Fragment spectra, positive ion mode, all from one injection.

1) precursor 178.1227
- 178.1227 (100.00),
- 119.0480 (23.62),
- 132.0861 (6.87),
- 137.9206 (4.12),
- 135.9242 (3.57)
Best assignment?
Best ion formula, uncertain: C11H16NO+. RT 11.8 min.

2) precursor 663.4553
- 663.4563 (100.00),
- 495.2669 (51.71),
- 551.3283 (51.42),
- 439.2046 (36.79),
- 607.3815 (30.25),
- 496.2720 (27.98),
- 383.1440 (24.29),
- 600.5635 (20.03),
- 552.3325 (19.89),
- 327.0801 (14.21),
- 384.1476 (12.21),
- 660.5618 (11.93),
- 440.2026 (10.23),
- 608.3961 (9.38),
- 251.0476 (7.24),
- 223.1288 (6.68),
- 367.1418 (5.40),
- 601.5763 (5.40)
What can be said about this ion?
Likely formula C42H63O4P ([M+H]+, ion C42H64O4P+). Estimated probability 0.76. RT 11.8 min.
Peaks:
- m/z 251.0476 C12H12O4P+
- m/z 384.1476 C22H25O4P+•
- m/z 439.2046 C26H32O4P+
- m/z 495.2669 C30H40O4P+
- m/z 496.2720 C30H41O4P+•
- m/z 551.3283 C34H48O4P+
- m/z 608.3961 C38H57O4P+•
- m/z 663.4563 C42H64O4P+ precursor
Possible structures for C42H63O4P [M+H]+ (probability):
- Tris(2,4-di-tert-butylphenyl)phosphate, CC(C)(C)c1ccc(OP(=O)(Oc2ccc(C(C)(C)C)cc2C(C)(C)C)Oc2ccc(C(C)(C)C)cc2C(C)(C)C)c(C(C)(C)C)c1 34%
- something else 66%

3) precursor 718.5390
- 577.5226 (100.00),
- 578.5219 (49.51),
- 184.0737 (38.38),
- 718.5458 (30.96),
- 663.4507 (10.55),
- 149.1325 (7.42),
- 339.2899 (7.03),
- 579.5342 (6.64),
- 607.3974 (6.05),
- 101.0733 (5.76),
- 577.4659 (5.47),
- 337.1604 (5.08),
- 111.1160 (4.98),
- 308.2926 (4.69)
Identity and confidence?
Composition C39H77NO8P+; not identified further. A better scan would help confirm this. RT 11.8 min.

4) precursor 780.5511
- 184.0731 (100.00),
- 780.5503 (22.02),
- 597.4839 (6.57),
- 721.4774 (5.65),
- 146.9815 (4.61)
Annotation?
Best ion formula, uncertain: C42H80NNaO8P+. Likely class: Glycerophospholipids. Estimated probability 0.62. RT 11.8 min.
Peaks:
- m/z 146.9815 C2H5NaO4P+
- m/z 721.4774 C39H71NaO8P+ (loss of C3H9N)
- m/z 780.5503 C42H80NNaO8P+ precursor

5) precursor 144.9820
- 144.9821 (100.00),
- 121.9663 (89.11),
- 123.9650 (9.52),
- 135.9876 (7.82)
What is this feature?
Likely inorganic or metal-containing ion. A better scan would help confirm this. Estimated probability 0.78. RT 11.9 min.

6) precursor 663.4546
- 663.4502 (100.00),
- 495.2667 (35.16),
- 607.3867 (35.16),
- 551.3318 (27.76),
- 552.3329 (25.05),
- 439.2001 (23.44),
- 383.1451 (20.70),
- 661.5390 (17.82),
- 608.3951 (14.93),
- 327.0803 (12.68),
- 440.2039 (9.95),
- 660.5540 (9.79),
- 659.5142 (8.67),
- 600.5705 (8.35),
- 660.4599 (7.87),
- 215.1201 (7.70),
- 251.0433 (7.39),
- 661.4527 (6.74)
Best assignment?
Tentatively Tris(2,4-di-tert-butylphenyl)phosphate, CC(C)(C)c1ccc(OP(=O)(Oc2ccc(C(C)(C)C)cc2C(C)(C)C)Oc2ccc(C(C)(C)C)cc2C(C)(C)C)c(C(C)(C)C)c1 (C42H63O4P, [M+H]+). RT 11.9 min.

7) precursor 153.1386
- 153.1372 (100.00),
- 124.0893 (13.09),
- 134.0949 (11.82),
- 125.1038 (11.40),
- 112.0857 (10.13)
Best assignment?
Best ion formula, uncertain: C9H17N2+. RT 12.0 min.

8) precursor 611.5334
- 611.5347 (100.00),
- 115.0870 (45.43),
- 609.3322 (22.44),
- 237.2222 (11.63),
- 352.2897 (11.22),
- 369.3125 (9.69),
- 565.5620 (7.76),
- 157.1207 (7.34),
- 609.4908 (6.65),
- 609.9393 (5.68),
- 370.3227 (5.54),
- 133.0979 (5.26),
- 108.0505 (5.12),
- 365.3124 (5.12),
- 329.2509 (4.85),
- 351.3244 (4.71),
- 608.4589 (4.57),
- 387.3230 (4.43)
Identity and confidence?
Composition C36H71N2O5+; not identified further. A better scan would help confirm this. RT 12.1 min.

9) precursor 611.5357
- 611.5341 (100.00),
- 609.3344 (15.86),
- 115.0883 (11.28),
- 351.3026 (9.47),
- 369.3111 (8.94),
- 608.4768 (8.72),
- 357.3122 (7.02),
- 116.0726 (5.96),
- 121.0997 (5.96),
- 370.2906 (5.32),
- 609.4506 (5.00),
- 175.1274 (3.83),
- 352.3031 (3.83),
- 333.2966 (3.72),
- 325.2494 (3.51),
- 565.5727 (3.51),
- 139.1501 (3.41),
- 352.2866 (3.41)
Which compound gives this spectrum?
Best ion formula, uncertain: C36H71N2O5+. RT 12.1 min.

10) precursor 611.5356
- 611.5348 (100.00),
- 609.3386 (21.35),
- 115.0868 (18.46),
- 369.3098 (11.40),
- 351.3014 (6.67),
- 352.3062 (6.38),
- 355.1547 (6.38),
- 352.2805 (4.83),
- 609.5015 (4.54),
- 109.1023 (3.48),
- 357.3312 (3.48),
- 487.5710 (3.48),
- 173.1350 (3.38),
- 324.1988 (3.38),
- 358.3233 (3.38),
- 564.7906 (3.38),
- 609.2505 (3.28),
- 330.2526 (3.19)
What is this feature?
Best ion formula, uncertain: C36H71N2O5+. RT 12.1 min.

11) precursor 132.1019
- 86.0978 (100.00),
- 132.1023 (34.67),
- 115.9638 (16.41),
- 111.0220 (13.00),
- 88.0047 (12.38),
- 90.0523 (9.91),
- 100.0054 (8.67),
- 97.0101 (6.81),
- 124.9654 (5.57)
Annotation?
Composition C6H14NO2+; not identified further. A better scan would help confirm this. RT 12.1 min.

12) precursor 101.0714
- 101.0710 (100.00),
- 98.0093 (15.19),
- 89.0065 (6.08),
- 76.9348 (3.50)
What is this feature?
Best ion formula, uncertain: C4H9N2O+. RT 12.2 min.

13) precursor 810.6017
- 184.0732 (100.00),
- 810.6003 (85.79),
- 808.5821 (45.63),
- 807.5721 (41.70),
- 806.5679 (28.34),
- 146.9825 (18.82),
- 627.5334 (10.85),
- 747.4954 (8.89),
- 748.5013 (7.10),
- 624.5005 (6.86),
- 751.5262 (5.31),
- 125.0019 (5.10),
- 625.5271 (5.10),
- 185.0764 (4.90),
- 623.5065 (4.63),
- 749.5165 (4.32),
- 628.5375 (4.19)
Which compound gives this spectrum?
Composition C46H85NO8P+; not identified further. A better scan would help confirm this. RT 12.3 min.

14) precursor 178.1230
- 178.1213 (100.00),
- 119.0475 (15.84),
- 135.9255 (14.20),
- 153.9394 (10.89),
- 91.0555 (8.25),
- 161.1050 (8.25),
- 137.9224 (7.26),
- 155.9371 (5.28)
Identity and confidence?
Best ion formula, uncertain: C11H16NO+. A better scan would help confirm this. RT 12.3 min.

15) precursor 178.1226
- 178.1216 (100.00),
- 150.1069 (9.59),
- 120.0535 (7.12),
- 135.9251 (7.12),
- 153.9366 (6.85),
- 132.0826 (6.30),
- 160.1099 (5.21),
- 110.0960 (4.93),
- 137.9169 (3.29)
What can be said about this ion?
Likely formula C11H15NO ([M+H]+, ion C11H16NO+). RT 12.3 min.

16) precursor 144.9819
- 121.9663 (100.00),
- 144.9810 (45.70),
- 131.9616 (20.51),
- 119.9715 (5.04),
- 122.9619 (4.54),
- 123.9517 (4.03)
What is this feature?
Likely inorganic or metal-containing ion. Estimated probability 0.80. RT 12.4 min.

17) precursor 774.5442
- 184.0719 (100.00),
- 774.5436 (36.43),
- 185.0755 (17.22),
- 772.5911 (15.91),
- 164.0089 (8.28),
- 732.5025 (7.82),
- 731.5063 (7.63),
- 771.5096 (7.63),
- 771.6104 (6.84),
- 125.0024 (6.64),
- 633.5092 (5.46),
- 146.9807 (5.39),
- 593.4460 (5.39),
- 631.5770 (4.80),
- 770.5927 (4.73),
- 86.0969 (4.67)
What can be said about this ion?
Best ion formula, uncertain: C45H77NO7P+. Likely class: Glycerophospholipids. A better scan would help confirm this. Estimated probability 0.79. RT 12.5 min.
Peaks:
- m/z 86.0969 C5H12N+
- m/z 184.0719 C9H12O4+•
- m/z 774.5436 C45H77NO7P+ precursor

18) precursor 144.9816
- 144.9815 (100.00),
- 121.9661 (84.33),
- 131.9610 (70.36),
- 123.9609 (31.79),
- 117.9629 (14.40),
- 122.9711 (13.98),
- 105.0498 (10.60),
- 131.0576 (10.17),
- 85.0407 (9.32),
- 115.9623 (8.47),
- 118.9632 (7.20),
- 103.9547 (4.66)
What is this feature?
Likely inorganic or metal-containing ion. Estimated probability 0.80. RT 12.5 min.

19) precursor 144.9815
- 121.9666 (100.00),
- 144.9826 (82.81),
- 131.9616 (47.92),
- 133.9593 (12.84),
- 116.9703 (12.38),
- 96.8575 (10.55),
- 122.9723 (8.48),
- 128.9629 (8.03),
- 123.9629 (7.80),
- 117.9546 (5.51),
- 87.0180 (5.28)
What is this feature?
Likely inorganic or metal-containing ion. Estimated probability 0.80. RT 12.5 min.

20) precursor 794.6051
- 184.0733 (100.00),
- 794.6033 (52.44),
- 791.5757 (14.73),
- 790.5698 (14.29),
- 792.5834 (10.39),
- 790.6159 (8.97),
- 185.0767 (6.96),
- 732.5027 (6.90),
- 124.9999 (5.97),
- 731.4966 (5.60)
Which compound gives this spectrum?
Best ion formula, uncertain: C46H85NO7P+. Likely class: Glycerophospholipids. Estimated probability 0.63. RT 12.5 min.
Peaks:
- m/z 124.9999 C2H6O4P+
- m/z 184.0733 C5H15NO4P+
- m/z 794.6033 C46H85NO7P+ precursor

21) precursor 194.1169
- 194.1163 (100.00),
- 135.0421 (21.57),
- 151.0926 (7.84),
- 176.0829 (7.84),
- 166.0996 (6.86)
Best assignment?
Best ion formula, uncertain: C11H16NO2+. A better scan would help confirm this. RT 12.5 min.

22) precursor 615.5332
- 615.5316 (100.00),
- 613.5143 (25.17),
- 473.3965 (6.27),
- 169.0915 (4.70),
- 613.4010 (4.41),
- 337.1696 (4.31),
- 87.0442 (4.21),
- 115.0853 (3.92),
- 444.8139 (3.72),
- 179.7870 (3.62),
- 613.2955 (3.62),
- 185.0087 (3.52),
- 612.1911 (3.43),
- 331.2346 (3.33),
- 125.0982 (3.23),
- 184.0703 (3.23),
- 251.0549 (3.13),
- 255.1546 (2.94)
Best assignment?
Best ion formula, uncertain: C40H71O4+. A better scan would help confirm this. RT 12.5 min.

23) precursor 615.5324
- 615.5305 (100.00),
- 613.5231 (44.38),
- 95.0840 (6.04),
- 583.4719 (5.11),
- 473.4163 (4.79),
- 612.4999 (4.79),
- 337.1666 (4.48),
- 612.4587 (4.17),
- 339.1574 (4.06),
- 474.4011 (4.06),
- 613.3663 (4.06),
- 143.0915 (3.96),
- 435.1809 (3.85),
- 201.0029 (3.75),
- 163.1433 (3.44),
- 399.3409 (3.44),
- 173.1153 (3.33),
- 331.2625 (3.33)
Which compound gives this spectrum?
Best ion formula, uncertain: C40H71O4+. A better scan would help confirm this. RT 12.5 min.

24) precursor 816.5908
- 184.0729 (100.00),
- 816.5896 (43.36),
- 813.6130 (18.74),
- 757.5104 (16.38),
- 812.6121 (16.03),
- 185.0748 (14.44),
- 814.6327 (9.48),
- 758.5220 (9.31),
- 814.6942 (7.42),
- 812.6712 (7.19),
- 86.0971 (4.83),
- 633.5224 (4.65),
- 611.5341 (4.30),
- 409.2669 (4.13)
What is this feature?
Best ion formula, uncertain: C46H84NNaO7P+. Another ion of the same compound would help confirm this. Estimated probability 0.66. RT 12.6 min.
Peaks:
- m/z 86.0971 C5H12N+
- m/z 757.5104 C43H75NaO7P+ (loss of C3H9N)
- m/z 816.5896 C46H84NNaO7P+ precursor

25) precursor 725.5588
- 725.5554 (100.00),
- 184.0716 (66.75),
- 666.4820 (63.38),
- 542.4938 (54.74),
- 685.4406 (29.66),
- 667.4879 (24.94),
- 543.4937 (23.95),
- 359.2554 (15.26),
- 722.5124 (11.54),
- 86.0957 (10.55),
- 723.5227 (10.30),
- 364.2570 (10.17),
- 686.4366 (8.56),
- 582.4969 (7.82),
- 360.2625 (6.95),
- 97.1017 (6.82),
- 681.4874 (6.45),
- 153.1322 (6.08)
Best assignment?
Best ion formula, uncertain: C41H78N2O6P+. RT 12.8 min.

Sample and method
Sample origin: Mus musculus
Mass spectrometer: maXis
Preparation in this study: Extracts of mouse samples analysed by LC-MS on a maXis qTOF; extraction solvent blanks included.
Model: MUP-uPA
Genotype: wild type
Data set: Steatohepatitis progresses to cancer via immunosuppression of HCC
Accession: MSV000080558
